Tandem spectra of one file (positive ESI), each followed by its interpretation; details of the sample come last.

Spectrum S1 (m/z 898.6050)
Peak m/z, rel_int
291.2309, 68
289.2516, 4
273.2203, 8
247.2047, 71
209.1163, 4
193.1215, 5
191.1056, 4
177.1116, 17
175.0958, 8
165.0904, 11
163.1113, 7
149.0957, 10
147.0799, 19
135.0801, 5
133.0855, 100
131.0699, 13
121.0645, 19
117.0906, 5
[M+NH4]+ of C45H84O16; a weak lead is CCCCCCCCCc1ccc(OCCOCCOCCOCCOCCOCCOCCOCCOCCOCCOCCOCCOCCOCCOCCO)cc1 or something close to it. Estimated probability 0.52. RT 12.2 min.
Structure candidates for C45H84O16 [M+NH4]+, most likely first: CCCCCCCCCc1ccc(OCCOCCOCCOCCOCCOCCOCCOCCOCCOCCOCCOCCOCCOCCOCCO)cc1, p=13% | CCCCCC(C)(CC)c1ccc(OCCOCCOCCOCCOCCOCCOCCOCCOCCOCCOCCOCCOCCOCCOCCO)cc1, p=4% | not listed, p=83%
Peak formulas, by exact mass: 291.2309 C19H31O2+ | 273.2203 C19H29O+ | 247.2047 C17H27O+ | 209.1163 C12H17O3+ | 193.1215 C12H17O2+ | 177.1116 C8H17O4+ | 175.0958 C8H15O4+ | 165.0904 C10H13O2+ | 163.1113 C11H15O+ | 149.0957 C10H13O+ | 147.0799 C10H11O+ | 135.0801 C9H11O+ | 133.0855 C6H13O3+ | 131.0699 C6H11O3+ | 121.0645 C8H9O+ | 117.0906 C6H13O2+

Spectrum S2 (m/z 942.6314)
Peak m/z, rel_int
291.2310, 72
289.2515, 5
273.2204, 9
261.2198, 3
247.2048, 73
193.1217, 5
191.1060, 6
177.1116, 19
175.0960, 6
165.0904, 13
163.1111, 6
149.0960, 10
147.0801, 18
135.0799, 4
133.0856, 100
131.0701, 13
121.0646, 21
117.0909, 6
[M+NH4]+ of C47H88O17; a weak lead is CCCCCCCCCc1ccc(OCCOCCOCCOCCOCCOCCOCCOCCOCCOCCOCCOCCOCCOCCOCCOCCO)cc1 or something close to it. Estimated probability 0.51. RT 12.2 min.
Structure candidates for C47H88O17 [M+NH4]+, most likely first: CCCCCCCCCc1ccc(OCCOCCOCCOCCOCCOCCOCCOCCOCCOCCOCCOCCOCCOCCOCCOCCO)cc1, p=10% | CCCCCC(C)(CC)c1ccc(OCCOCCOCCOCCOCCOCCOCCOCCOCCOCCOCCOCCOCCOCCOCCOCCO)cc1, p=5% | CCCCCCC(C)(C)c1ccc(OCCOCCOCCOCCOCCOCCOCCOCCOCCOCCOCCOCCOCCOCCOCCOCCO)cc1, p=4% | CCCC(C)(CC(C)C)c1ccc(OCCOCCOCCOCCOCCOCCOCCOCCOCCOCCOCCOCCOCCOCCOCCOCCO)cc1, p=3% | not listed, p=78%
Peak formulas, by exact mass: 291.2310 C19H31O2+ | 289.2515 C20H33O+ | 273.2204 C19H29O+ | 247.2048 C17H27O+ | 193.1217 C12H17O2+ | 191.1060 C12H15O2+ | 177.1116 C8H17O4+ | 175.0960 C8H15O4+ | 165.0904 C10H13O2+ | 163.1111 C11H15O+ | 149.0960 C10H13O+ | 147.0801 C10H11O+ | 133.0856 C6H13O3+ | 131.0701 C6H11O3+ | 121.0646 C8H9O+ | 117.0909 C6H13O2+

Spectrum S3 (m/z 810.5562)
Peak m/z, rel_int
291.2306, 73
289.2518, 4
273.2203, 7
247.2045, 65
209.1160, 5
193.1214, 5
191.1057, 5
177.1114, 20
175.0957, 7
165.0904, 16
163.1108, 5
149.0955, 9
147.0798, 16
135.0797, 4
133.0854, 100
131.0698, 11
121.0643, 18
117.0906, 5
[M+NH4]+ of C41H76O14; a weak lead is CCCCCCCCCc1ccc(OCCOCCOCCOCCOCCOCCOCCOCCOCCOCCOCCOCCOCCO)cc1 or something close to it. Likely class: Phenol ethers. Estimated probability 0.53. RT 12.4 min.
Structure candidates for C41H76O14 [M+NH4]+, most likely first: CCCCCCCCCc1ccc(OCCOCCOCCOCCOCCOCCOCCOCCOCCOCCOCCOCCOCCO)cc1, p=25% | CCC(C)CCC(CC)c1ccc(OCCOCCOCCOCCOCCOCCOCCOCCOCCOCCOCCOCCOCCO)cc1, p=6% | CCCCCCC(C)(C)c1ccc(OCCOCCOCCOCCOCCOCCOCCOCCOCCOCCOCCOCCOCCO)cc1, p=5% | CCCCCC(C)(CC)c1ccc(OCCOCCOCCOCCOCCOCCOCCOCCOCCOCCOCCOCCOCCO)cc1, p=4% | not listed, p=60%
Peak formulas, by exact mass: 291.2306 C19H31O2+ | 289.2518 C20H33O+ | 273.2203 C19H29O+ | 247.2045 C17H27O+ | 209.1160 C12H17O3+ | 193.1214 C12H17O2+ | 191.1057 C12H15O2+ | 177.1114 C8H17O4+ | 175.0957 C8H15O4+ | 165.0904 C10H13O2+ | 163.1108 C11H15O+ | 149.0955 C10H13O+ | 147.0798 C10H11O+ | 133.0854 C6H13O3+ | 131.0698 C6H11O3+ | 121.0643 C8H9O+ | 117.0906 C6H13O2+

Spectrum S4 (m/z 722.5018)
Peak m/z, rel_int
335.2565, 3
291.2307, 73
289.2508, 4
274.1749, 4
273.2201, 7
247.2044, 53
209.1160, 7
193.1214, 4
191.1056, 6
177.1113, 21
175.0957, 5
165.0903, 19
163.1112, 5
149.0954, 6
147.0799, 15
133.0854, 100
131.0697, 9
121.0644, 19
[M+NH4]+ of C37H68O12; a weak lead is CCCCCCCCCc1ccc(OCCOCCOCCOCCOCCOCCOCCOCCOCCOCCOCCO)cc1 or something close to it. Likely class: Phenol ethers. Estimated probability 0.53. RT 12.5 min.
Structure candidates for C37H68O12 [M+NH4]+, most likely first: CCCCCCCCCc1ccc(OCCOCCOCCOCCOCCOCCOCCOCCOCCOCCOCCO)cc1, p=28% | CCCCCCC(C)(C)c1ccc(OCCOCCOCCOCCOCCOCCOCCOCCOCCOCCOCCO)cc1, p=5% | CCC(C)CCC(CC)c1ccc(OCCOCCOCCOCCOCCOCCOCCOCCOCCOCCOCCO)cc1, p=5% | CCCCCC(C)(CC)c1ccc(OCCOCCOCCOCCOCCOCCOCCOCCOCCOCCOCCO)cc1, p=4% | not listed, p=58%
Peak formulas, by exact mass: 291.2307 C19H31O2+ | 289.2508 C20H33O+ | 273.2201 C19H29O+ | 247.2044 C17H27O+ | 209.1160 C12H17O3+ | 193.1214 C12H17O2+ | 191.1056 C12H15O2+ | 177.1113 C8H17O4+ | 175.0957 C8H15O4+ | 165.0903 C10H13O2+ | 163.1112 C11H15O+ | 149.0954 C10H13O+ | 147.0799 C10H11O+ | 133.0854 C6H13O3+ | 131.0697 C6H11O3+ | 121.0644 C8H9O+

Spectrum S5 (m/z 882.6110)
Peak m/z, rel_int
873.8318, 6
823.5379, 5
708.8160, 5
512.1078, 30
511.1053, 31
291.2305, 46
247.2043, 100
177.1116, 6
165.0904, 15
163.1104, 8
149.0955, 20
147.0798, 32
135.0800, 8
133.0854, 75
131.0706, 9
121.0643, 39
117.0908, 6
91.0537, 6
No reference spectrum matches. Formula: undetermined. Fragments with one fitting formula: 135.0800 C9H11O+, 131.0706 C6H11O3+, 121.0643 C8H9O+, 117.0908 C6H13O2+, 91.0537 C7H7+. RT 12.7 min.

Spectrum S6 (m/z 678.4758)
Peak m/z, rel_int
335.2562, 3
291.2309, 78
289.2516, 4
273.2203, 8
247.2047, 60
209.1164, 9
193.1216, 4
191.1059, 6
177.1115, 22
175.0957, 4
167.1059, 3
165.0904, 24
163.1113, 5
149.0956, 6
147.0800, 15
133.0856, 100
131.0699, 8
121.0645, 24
[M+NH4]+ of C35H64O11; a weak lead is CCCCCCCCCc1ccc(OCCOCCOCCOCCOCCOCCOCCOCCOCCOCCO)cc1 or something close to it. Likely class: Phenol ethers. Estimated probability 0.53. RT 12.7 min.
Structure candidates for C35H64O11 [M+NH4]+, most likely first: CCCCCCCCCc1ccc(OCCOCCOCCOCCOCCOCCOCCOCCOCCOCCO)cc1, p=19% | CC(C)CC(C)CC(C)c1ccc(OCCOCCOCCOCCOCCOCCOCCOCCOCCOCCO)cc1, p=6% | CCC(C)CCC(CC)c1ccc(OCCOCCOCCOCCOCCOCCOCCOCCOCCOCCO)cc1, p=6% | CCCCCCC(C)(C)c1ccc(OCCOCCOCCOCCOCCOCCOCCOCCOCCOCCO)cc1, p=4% | CC(C)CCCCCCc1ccc(OCCOCCOCCOCCOCCOCCOCCOCCOCCOCCO)cc1, p=3% | not listed, p=62%
Peak formulas, by exact mass: 291.2309 C19H31O2+ | 289.2516 C20H33O+ | 273.2203 C19H29O+ | 247.2047 C17H27O+ | 209.1164 C12H17O3+ | 193.1216 C12H17O2+ | 191.1059 C12H15O2+ | 177.1115 C8H17O4+ | 165.0904 C10H13O2+ | 163.1113 C11H15O+ | 149.0956 C10H13O+ | 147.0800 C10H11O+ | 133.0856 C6H13O3+ | 131.0699 C6H11O3+ | 121.0645 C8H9O+

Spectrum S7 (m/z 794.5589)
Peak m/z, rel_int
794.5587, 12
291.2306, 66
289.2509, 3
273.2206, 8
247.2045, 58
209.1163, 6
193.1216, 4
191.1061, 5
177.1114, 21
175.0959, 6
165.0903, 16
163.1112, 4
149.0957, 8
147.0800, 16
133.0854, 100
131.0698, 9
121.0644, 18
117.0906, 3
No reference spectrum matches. Formula: undetermined. Fragments with one fitting formula: 149.0957 C10H13O+, 121.0644 C8H9O+. RT 12.7 min.

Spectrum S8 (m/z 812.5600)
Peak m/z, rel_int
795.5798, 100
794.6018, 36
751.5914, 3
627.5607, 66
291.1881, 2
Best ion formula, uncertain: C41H80NO14+. What was isolated is the M+2 isotope of that ion. RT 12.8 min.

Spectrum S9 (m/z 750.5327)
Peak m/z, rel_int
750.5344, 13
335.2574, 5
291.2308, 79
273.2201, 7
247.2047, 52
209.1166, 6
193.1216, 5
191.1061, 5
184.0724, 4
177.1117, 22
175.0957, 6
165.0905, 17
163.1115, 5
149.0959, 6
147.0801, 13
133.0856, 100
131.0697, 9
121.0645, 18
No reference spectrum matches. Formula candidates: C39H76NO12+ (score 0.62, explains 100%). If C39H76NO12+: main product ions: 335.2574 C21H35O3+, 291.2308 C19H31O2+, 273.2201 C19H29O+, 247.2047 C17H27O+, 209.1166 C12H17O3+, 193.1216 C12H17O2+, 191.1061 C12H15O2+, 177.1117 C8H17O4+, 175.0957 C8H15O4+, 165.0905 C10H13O2+, 163.1115 C11H15O+, 149.0959 C10H13O+, 147.0801 C10H11O+, 133.0856 C6H13O3+, 131.0697 C6H11O3+, 121.0645 C8H9O+. RT 12.9 min.

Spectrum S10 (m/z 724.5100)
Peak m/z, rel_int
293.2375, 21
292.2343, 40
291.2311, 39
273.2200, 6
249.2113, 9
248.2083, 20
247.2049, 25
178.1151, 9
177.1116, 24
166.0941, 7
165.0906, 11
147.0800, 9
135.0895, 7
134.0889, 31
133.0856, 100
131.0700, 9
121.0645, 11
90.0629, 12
Best ion formula, uncertain: C37H72NO12+. What was isolated is the M+2 isotope of that ion. Estimated probability 0.51. RT 12.9 min.

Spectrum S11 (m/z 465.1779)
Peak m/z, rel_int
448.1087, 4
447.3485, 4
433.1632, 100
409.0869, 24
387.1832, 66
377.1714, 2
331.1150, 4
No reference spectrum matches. Formula candidates: C21H29N4O6S+ (score 0.16, explains 65%). RT 13.0 min.

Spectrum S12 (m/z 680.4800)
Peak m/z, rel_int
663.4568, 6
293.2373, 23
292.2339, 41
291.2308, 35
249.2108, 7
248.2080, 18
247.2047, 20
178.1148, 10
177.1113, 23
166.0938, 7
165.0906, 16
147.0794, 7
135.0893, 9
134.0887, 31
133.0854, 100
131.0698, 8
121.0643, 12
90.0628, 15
Best ion formula, uncertain: C35H68NO11+. What was isolated is the M+2 isotope of that ion. Estimated probability 0.61. RT 13.1 min.

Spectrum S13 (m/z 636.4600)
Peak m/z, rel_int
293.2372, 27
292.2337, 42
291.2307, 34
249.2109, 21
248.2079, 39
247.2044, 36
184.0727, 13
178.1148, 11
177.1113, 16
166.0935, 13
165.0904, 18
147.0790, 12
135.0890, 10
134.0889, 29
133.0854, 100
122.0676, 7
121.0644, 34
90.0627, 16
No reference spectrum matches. Formula: undetermined. Fragments with one fitting formula: 121.0644 C8H9O+. RT 13.3 min.

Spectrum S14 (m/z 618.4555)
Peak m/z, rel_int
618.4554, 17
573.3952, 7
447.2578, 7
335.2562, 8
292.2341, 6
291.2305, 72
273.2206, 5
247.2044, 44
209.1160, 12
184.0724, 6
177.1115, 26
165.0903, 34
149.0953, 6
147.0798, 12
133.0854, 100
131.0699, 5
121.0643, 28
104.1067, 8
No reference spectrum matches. Formula candidates: C33H64NO9+ (score 0.72, explains 97%). If C33H64NO9+: peaks explained: 573.3952 C31H57O9+, 447.2578 C22H39O9+, 335.2562 C21H35O3+, 291.2305 C19H31O2+, 273.2206 C19H29O+, 247.2044 C17H27O+, 209.1160 C12H17O3+, 165.0903 C10H13O2+, 149.0953 C10H13O+, 147.0798 C10H11O+, 131.0699 C6H11O3+, 121.0643 C8H9O+. RT 13.4 min.

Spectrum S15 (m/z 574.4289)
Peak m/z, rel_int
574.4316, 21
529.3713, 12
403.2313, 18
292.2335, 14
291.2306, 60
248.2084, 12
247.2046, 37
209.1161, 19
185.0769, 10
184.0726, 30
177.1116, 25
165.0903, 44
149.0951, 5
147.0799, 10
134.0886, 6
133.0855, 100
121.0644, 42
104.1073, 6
Best ion formula, uncertain: C31H60NO8+. Estimated probability 0.56. RT 13.5 min.
Peak formulas, by exact mass: 574.4316 C31H60NO8+ (precursor) | 529.3713 C29H53O8+ loss of C2H7N | 403.2313 C20H35O8+ | 291.2306 C19H31O2+ | 247.2046 C17H27O+ | 209.1161 C12H17O3+ | 184.0726 C9H12O4+• | 165.0903 C10H13O2+ | 149.0951 C10H13O+ | 147.0799 C10H11O+ | 121.0644 C8H9O+

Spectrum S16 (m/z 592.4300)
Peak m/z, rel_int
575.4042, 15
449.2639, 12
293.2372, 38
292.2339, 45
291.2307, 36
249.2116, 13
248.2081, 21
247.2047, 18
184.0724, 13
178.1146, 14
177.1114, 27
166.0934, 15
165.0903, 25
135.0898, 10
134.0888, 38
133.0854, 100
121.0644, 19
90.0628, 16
Best ion formula, uncertain: C31H60NO9+. What was isolated is the M+2 isotope of that ion. Estimated probability 0.59. RT 13.6 min.

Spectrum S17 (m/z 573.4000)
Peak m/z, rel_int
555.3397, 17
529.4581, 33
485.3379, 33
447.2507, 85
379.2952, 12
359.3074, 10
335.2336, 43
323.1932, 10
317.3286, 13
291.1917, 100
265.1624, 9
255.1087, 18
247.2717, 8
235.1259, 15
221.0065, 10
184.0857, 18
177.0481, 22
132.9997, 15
Best ion formula, uncertain: C31H57O9+. A better scan would help confirm this. Much of the strong signal is not assigned to this ion. RT 13.7 min.

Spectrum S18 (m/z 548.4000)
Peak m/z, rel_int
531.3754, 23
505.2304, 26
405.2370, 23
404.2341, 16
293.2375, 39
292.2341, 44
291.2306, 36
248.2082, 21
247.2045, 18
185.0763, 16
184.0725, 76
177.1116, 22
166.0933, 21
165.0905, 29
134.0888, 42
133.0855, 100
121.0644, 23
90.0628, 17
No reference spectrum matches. Formula: undetermined. Precursor loses NH3 to 531.3754. Fragments with one fitting formula: 133.0855 C6H13O3+, 121.0644 C8H9O+. Commonly read as 133.0855 (polyethylene glycol unit), though other structures fit. RT 14.1 min.

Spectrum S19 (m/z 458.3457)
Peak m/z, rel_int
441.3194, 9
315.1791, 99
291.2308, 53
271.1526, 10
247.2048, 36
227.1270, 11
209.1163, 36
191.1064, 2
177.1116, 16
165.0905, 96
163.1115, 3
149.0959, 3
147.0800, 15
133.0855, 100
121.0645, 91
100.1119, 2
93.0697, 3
[M+NH4]+ of C25H44O6; a weak lead is CCCCCCC(C)(C)c1ccc(OCCOCCOCCOCCOCCO)cc1 or something close to it. Likely class: Benzene and substituted derivatives. Estimated probability 0.52. RT 14.2 min.
Structure candidates for C25H44O6 [M+NH4]+, most likely first: CCCCCCC(C)(C)c1ccc(OCCOCCOCCOCCOCCO)cc1, p=36% | CCCCCCCCCc1ccc(OCCOCCOCCOCCOCCO)cc1, p=11% | CCCCCC(C)(CC)c1ccc(OCCOCCOCCOCCOCCO)cc1, p=4% | CCC(C)CCC(CC)c1ccc(OCCOCCOCCOCCOCCO)cc1, p=4% | not listed, p=45%
Peak formulas, by exact mass: 441.3194 C25H45O6+ loss of NH3 | 315.1791 C16H27O6+ | 271.1526 C14H23O5+ | 247.2048 C17H27O+ | 227.1270 C12H19O4+ | 209.1163 C12H17O3+ | 165.0905 C10H13O2+ | 147.0800 C10H11O+ | 121.0645 C8H9O+

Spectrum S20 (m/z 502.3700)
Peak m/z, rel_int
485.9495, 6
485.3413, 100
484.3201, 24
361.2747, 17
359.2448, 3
The ion is C27H52NO7+. A better scan would help confirm this. RT 14.8 min.

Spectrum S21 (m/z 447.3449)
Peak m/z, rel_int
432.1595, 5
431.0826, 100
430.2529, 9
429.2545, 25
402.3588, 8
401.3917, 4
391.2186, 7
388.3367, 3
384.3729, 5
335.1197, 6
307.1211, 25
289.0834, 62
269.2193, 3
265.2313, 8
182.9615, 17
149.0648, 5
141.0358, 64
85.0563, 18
Best ion formula, uncertain: C28H47O4+. Much of the strong signal is not assigned to this ion. RT 14.9 min.

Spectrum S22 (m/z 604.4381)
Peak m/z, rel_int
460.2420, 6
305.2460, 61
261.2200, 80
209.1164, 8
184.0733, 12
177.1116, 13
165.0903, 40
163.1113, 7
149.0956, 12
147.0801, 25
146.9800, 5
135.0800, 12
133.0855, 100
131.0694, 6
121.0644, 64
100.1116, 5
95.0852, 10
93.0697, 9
Likely formula C32H58O9 ([M+NH4]+, ion C32H62NO9+). Estimated probability 0.90. RT 15.4 min.
Structure candidates for C32H58O9 [M+NH4]+, most likely first: CCCCCCCCCCc1ccc(OCCOCCOCCOCCOCCOCCOCCOCCO)cc1 (in silico), p=7% | CCCCCCCC(C)(C)c1ccc(OCCOCCOCCOCCOCCOCCOCCOCCO)cc1 (in silico), p=4% | not listed, p=89%
Peak formulas, by exact mass: 305.2460 C20H33O2+ | 261.2200 C18H29O+ | 209.1164 C12H17O3+ | 184.0733 C9H12O4+• | 165.0903 C10H13O2+ | 163.1113 C11H15O+ | 149.0956 C10H13O+ | 147.0801 C10H11O+ | 135.0800 C9H11O+ | 131.0694 C6H11O3+ | 121.0644 C8H9O+ | 95.0852 C7H11+ | 93.0697 C7H9+

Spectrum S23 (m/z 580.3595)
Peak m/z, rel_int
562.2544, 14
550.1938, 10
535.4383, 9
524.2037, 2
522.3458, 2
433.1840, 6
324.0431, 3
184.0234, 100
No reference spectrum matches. Formula candidates: C28H55NO9P+ (score 0.18, explains 38%). RT 15.9 min.

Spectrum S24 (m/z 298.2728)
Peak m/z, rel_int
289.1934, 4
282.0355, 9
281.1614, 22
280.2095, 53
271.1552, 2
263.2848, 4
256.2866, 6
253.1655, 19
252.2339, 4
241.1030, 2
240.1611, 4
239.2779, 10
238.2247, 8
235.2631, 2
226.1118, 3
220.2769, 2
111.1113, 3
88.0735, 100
Best ion formula, uncertain: C18H36NO2+. Much of the strong signal is not assigned to this ion. RT 18.4 min.

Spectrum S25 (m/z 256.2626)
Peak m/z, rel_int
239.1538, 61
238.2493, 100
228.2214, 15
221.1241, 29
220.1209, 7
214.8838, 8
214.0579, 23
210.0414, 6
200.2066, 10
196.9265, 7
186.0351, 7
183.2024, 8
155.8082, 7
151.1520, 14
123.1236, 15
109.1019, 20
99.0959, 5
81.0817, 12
Best ion formula, uncertain: C16H34NO+. Much of the strong signal is not assigned to this ion. RT 19.1 min.

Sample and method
Species: Mus musculus
MS platform: LTQ Orbitrap Velos
Sample: method: lipidomics LC-MS/MS positive mode, LTQ Orbitrap Velos; time: 1 days; material: lung
Data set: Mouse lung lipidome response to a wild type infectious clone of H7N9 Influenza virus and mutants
Tags: omics, lipidomics, H7N9
